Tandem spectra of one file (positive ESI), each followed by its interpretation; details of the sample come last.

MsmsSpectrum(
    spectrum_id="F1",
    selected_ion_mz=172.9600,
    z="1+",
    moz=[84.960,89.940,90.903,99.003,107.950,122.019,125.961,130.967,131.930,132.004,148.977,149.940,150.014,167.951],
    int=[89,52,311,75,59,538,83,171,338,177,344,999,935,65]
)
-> Likely inorganic or metal-containing ion. Retention 83 s.

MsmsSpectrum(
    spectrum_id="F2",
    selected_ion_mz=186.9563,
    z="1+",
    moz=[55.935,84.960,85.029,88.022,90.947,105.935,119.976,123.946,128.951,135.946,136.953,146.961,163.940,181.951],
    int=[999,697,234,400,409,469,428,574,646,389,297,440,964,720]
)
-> Likely inorganic or metal-containing ion. Retention 84 s.

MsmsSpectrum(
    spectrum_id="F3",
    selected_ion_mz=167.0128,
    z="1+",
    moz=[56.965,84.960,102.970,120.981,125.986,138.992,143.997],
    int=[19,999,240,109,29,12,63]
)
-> Likely inorganic or metal-containing ion. Retention 86 s.

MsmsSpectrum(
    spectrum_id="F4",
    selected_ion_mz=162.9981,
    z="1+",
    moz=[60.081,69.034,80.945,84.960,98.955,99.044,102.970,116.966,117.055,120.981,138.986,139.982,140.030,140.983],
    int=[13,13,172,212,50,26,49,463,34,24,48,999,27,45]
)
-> Likely inorganic or metal-containing ion. This scan alone may not settle the call. Retention 88 s.

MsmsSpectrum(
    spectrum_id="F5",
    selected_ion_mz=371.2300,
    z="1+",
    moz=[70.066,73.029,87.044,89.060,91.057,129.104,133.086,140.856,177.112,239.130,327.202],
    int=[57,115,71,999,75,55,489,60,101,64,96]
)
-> Fragments: 327.202 C14H31O8+, 177.112 C8H17O4+, 133.086 C6H13O3+, 89.060 C4H9O2+, 87.044 C4H7O2+, 73.029 C3H5O2+. Likely Octaethylene glycol, OCCOCCOCCOCCOCCOCCOCCOCCO or a close isomer (C16H34O9, [M+H]+). Retention 89 s.
Structure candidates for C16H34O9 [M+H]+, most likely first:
  Octaethylene glycol, OCCOCCOCCOCCOCCOCCOCCOCCO, p=0.45
  not listed, p=0.55

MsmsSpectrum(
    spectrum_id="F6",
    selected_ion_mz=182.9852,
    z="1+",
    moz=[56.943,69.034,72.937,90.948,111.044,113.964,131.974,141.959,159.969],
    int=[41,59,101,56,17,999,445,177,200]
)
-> Likely inorganic or metal-containing ion. Retention 89 s.

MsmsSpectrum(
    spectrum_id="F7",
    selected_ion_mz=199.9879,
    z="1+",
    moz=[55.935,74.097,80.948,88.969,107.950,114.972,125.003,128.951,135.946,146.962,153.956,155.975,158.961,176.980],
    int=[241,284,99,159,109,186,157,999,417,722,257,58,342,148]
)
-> Likely inorganic or metal-containing ion. Retention 90 s.

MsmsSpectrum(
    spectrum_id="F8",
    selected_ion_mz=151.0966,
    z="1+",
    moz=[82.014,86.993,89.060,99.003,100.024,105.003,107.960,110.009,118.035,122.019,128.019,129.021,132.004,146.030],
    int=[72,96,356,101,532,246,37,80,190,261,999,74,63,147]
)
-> Ion C6H15O4+, likely [M+H]+ of C6H14O4; structure open. Much of the strong signal is not assigned to this ion. Retention 90 s.

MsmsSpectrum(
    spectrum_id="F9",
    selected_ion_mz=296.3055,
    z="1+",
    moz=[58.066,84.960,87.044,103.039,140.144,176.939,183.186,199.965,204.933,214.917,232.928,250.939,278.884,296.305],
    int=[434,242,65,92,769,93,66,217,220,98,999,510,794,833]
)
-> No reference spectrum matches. No formula scored well. Low-mass fragments fit 140.144 C9H18N+, 87.044 C4H7O2+, 58.066 C3H8N+. Retention 91 s.

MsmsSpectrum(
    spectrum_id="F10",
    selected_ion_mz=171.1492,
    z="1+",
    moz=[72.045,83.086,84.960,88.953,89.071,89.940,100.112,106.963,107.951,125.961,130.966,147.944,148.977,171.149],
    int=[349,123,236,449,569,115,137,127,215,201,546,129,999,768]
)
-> Assigned ions: 100.112 C6H14N+, 89.071 C3H9N2O+, 72.045 C3H6NO+. Tentative composition C9H19N2O+. Much of the strong signal is not assigned to this ion. Retention 92 s.

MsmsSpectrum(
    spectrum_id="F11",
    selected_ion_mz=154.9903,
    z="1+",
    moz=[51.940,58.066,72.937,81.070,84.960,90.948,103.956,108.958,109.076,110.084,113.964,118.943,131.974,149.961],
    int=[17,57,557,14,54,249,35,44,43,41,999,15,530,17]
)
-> Likely inorganic or metal-containing ion. Retention 94 s.

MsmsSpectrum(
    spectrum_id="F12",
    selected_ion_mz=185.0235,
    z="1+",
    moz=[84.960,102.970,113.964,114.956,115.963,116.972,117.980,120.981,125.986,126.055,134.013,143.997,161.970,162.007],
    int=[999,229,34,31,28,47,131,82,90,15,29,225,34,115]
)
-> Likely inorganic or metal-containing ion. Retention 94 s.

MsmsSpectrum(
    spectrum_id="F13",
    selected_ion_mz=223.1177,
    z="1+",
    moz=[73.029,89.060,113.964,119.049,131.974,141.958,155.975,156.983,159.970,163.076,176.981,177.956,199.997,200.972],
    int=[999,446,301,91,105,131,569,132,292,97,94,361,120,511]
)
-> Main product ions: 119.049 C8H7O+, 89.060 C4H9O2+, 73.029 C3H5O2+. Ion C9H19O6+, likely [M+H]+ of C9H18O6; structure open. Much of the strong signal is not assigned to this ion. Retention 94 s.

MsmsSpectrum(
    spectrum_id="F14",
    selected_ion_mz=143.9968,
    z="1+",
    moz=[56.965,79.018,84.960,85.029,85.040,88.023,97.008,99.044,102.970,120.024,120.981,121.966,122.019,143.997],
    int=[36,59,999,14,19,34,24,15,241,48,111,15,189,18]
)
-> Likely inorganic or metal-containing ion. Retention 95 s.

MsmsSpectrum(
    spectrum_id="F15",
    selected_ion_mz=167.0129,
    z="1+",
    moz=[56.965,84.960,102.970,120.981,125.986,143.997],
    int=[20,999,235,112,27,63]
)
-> Likely inorganic or metal-containing ion. Retention 97 s.

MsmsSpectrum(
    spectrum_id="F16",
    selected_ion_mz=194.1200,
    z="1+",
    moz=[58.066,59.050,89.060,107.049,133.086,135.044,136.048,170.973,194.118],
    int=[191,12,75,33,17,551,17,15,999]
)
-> Main product ions: 135.044 C8H7O2+, 107.049 C7H7O+, 58.066 C3H8N+. Ion C11H16NO2+, likely [M+H]+ of C11H15NO2; structure open. Retention 99 s.
Structure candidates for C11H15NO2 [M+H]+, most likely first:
  Butyl 4-aminobenzoate, CCCCOC(=O)c1ccc(N)cc1, p=0.20
  pentyl pyridine-4-carboxylate, CCCCCOC(=O)c1ccncc1, p=0.04
  not listed, p=0.76

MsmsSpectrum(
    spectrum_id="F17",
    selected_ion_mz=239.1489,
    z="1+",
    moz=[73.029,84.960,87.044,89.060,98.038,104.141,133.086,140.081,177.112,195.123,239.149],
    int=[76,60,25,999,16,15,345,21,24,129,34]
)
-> Likely pentaethylene glycol, OCCOCCOCCOCCOCCO (C10H22O6, [M+H]+). Class: Organooxygen compounds. Retention 99 s.
Structure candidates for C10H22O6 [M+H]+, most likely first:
  pentaethylene glycol, OCCOCCOCCOCCOCCO, p=0.87
  not listed, p=0.13

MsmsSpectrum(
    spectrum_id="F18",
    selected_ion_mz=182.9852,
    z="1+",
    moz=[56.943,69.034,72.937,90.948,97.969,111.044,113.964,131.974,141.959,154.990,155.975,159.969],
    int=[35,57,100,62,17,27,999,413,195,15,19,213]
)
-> Likely inorganic or metal-containing ion. Retention 100 s.

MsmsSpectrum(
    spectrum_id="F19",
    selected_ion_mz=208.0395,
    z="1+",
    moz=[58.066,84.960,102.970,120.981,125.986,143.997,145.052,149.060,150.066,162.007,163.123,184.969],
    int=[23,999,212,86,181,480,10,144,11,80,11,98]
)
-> Probably not a sample metabolite as such: calcium adduct ion, CaC7H10N3O2+. Retention 101 s.

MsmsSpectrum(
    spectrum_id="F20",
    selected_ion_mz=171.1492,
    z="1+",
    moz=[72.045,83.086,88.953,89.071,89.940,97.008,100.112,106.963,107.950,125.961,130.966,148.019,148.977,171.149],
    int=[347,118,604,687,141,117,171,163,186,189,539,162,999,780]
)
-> Ion C9H19N2O+, likely [M+H]+ of C9H18N2O; structure open. Much of the strong signal is not assigned to this ion. Retention 102 s.

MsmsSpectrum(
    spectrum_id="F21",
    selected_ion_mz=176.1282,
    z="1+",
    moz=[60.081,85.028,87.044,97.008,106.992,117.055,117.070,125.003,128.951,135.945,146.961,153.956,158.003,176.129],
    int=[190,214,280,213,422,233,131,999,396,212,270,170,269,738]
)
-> Tentative composition C8H18NO3+. Much of the strong signal is not assigned to this ion. Retention 103 s.

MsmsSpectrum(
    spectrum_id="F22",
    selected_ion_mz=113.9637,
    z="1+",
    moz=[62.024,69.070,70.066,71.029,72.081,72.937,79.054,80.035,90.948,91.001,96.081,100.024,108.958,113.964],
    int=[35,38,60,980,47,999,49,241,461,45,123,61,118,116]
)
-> Probably not a sample metabolite as such: iron adduct ion, FeC2H4NO+. Retention 107 s.

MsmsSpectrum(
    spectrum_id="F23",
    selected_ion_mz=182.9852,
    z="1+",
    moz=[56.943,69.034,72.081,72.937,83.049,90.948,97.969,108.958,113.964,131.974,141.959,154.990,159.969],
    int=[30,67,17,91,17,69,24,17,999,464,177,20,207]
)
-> Likely inorganic or metal-containing ion. Retention 110 s.

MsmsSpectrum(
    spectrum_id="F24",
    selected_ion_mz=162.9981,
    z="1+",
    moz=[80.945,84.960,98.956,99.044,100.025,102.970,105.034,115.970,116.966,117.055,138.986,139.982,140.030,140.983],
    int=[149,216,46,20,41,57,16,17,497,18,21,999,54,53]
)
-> Likely inorganic or metal-containing ion. This scan alone may not settle the call. Retention 111 s.

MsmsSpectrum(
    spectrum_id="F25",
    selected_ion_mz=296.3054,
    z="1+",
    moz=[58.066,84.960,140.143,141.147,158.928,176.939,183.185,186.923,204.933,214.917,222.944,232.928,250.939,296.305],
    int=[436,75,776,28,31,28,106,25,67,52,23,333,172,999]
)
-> Assigned ions: 140.143 C9H18N+, 58.066 C3H8N+. Tentative composition C18H38N3+. Retention 113 s.

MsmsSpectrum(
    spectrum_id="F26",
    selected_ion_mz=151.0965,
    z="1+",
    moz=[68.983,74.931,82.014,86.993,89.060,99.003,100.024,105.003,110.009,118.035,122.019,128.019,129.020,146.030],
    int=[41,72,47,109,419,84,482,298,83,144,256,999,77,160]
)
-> Ion C6H15O4+, likely [M+H]+ of C6H14O4; structure open. Much of the strong signal is not assigned to this ion. Retention 114 s.

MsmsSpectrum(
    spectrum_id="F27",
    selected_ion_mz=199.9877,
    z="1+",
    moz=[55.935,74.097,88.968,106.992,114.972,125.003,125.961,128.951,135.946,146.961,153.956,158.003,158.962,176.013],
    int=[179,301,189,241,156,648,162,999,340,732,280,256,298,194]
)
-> Probably not a sample metabolite as such: iron adduct ion, FeC5H8N2O3+. Retention 114 s.

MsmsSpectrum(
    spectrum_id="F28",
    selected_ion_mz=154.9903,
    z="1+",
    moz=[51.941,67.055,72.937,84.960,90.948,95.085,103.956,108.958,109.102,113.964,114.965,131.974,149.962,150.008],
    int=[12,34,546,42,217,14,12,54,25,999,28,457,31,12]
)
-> Likely inorganic or metal-containing ion. Retention 116 s.

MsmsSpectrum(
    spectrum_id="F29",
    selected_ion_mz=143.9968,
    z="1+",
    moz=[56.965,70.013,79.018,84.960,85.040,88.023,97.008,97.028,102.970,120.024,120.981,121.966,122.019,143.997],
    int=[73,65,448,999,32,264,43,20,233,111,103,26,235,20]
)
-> Likely inorganic or metal-containing ion. This scan alone may not settle the call. Retention 117 s.

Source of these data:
Source given for the study: environmental samples
Mass spectrometer: Q Exactive
Preparation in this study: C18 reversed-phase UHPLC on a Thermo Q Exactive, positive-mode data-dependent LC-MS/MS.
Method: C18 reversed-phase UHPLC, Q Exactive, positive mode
Title: EMP 500 Metabolomics
